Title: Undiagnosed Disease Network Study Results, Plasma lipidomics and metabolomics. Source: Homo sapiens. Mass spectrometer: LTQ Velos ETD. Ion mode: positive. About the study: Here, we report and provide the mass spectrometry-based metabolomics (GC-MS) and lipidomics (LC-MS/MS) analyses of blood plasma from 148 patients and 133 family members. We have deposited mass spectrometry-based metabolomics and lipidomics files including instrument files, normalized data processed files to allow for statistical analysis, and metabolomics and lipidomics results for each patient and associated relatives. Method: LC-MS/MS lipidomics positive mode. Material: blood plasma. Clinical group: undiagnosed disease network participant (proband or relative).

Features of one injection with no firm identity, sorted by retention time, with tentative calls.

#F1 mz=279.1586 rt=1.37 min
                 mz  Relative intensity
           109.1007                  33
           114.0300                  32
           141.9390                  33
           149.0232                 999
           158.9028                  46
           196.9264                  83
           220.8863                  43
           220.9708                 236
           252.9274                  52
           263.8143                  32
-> C16H23O4+; most likely C16H22O4 as [M+H]+. No structure assigned. Likely class: Benzene and substituted derivatives. Estimated probability 0.94.
Possible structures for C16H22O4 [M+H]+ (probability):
  Dibutyl phthalate, CCCCOC(=O)c1ccccc1C(=O)OCCCC, p=30%
  Diisobutyl phthalate, CC(C)COC(=O)c1ccccc1C(=O)OCC(C)C, p=11%
  MEHP, CCCCC(CC)COC(=O)c1ccccc1C(=O)O, p=8%
  Octyl hydrogen phthalate, CCCCCCCCOC(=O)c1ccccc1C(=O)O, p=5%
  other, p=46%

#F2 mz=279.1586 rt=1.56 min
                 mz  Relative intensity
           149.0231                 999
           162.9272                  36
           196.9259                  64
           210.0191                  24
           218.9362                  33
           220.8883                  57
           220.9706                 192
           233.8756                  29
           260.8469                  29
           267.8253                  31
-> C16H23O4+; most likely C16H22O4 as [M+H]+. No structure assigned. Likely class: Benzene and substituted derivatives. Estimated probability 0.94.
Possible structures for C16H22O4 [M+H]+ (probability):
  Dibutyl phthalate, CCCCOC(=O)c1ccccc1C(=O)OCCCC, p=30%
  Diisobutyl phthalate, CC(C)COC(=O)c1ccccc1C(=O)OCC(C)C, p=11%
  MEHP, CCCCC(CC)COC(=O)c1ccccc1C(=O)O, p=8%
  Octyl hydrogen phthalate, CCCCCCCCOC(=O)c1ccccc1C(=O)O, p=5%
  other, p=46%

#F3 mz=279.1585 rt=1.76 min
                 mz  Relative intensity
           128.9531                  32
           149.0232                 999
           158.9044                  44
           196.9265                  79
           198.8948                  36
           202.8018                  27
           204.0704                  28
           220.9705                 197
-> C16H23O4+; most likely C16H22O4 as [M+H]+. No structure assigned. Likely class: Benzene and substituted derivatives. Estimated probability 0.95.
Possible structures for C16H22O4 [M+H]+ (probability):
  Dibutyl phthalate, CCCCOC(=O)c1ccccc1C(=O)OCCCC, p=30%
  Diisobutyl phthalate, CC(C)COC(=O)c1ccccc1C(=O)OCC(C)C, p=11%
  MEHP, CCCCC(CC)COC(=O)c1ccccc1C(=O)O, p=8%
  Octyl hydrogen phthalate, CCCCCCCCOC(=O)c1ccccc1C(=O)O, p=5%
  other, p=46%

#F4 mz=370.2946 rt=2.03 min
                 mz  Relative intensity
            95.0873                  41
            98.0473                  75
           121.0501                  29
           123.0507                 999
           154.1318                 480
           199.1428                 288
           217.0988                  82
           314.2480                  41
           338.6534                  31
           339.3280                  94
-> Tentative composition C21H40NO4+. A better scan would help confirm this. Some main peaks are unassigned, so the spectrum may be mixed.

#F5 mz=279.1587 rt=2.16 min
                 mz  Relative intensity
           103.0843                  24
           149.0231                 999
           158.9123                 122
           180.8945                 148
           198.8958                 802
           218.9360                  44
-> C16H23O4+; most likely C16H22O4 as [M+H]+. No structure assigned.

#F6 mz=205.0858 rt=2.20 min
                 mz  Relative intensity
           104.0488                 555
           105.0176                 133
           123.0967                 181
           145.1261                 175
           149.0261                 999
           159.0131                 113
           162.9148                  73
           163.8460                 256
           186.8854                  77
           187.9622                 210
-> Tentative composition C12H13O3+. A better scan would help confirm this. Some main peaks are unassigned, so the spectrum may be mixed.

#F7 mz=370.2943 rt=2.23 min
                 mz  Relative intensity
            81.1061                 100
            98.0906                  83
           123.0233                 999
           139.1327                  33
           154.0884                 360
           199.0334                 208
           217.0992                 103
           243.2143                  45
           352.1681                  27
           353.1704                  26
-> Tentative composition C21H40NO4+.

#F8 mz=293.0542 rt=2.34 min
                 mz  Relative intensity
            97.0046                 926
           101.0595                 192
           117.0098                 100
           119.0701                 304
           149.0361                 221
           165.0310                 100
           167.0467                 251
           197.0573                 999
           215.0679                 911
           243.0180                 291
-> Likely inorganic or metal-containing ion. A better scan would help confirm this. Estimated probability 0.78.

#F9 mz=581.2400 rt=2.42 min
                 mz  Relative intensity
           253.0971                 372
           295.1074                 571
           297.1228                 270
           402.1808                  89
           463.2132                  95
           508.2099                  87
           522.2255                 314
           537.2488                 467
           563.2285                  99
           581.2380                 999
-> Main product ions: 537.2488 C32H33N4O4+, 297.1228 C17H17N2O3+, 295.1074 C17H15N2O3+, 253.0971 C15H13N2O2+. C33H33N4O6+; most likely C33H32N4O6 as [M+H]+. No structure assigned. Likely class: Tetrapyrroles and derivatives. Estimated probability 0.75.

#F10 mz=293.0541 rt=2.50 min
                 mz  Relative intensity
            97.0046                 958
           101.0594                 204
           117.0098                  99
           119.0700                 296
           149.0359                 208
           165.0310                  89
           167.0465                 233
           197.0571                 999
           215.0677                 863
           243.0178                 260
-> Likely inorganic or metal-containing ion. A better scan would help confirm this. Estimated probability 0.78.

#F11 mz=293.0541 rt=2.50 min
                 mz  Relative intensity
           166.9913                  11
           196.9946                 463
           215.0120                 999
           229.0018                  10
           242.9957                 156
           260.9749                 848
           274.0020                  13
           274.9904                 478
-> Likely inorganic or metal-containing ion. A better scan would help confirm this. Estimated probability 0.78.

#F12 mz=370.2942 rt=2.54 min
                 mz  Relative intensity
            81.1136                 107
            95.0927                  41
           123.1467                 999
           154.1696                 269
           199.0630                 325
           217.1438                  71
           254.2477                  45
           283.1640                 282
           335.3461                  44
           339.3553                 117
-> Tentative composition C21H40NO4+. A better scan would help confirm this. Some main peaks are unassigned, so the spectrum may be mixed.

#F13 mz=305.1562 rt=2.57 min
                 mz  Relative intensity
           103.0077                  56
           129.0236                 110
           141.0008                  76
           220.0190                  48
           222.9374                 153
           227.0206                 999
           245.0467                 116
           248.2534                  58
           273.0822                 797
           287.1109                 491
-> The ion is C12H26NaO7+. This ion alone may not settle the call. Some main peaks are unassigned, so the spectrum may be mixed.

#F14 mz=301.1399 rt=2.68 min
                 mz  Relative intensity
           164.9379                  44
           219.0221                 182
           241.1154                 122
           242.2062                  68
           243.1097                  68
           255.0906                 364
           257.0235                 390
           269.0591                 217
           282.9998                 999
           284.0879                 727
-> Tentative composition C16H22NaO4+. A better scan would help confirm this. Some main peaks are unassigned, so the spectrum may be mixed.

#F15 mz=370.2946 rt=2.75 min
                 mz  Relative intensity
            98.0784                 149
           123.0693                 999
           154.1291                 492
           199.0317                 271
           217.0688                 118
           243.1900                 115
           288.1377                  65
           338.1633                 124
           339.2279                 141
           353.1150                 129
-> Tentative composition C21H40NO4+. A better scan would help confirm this.
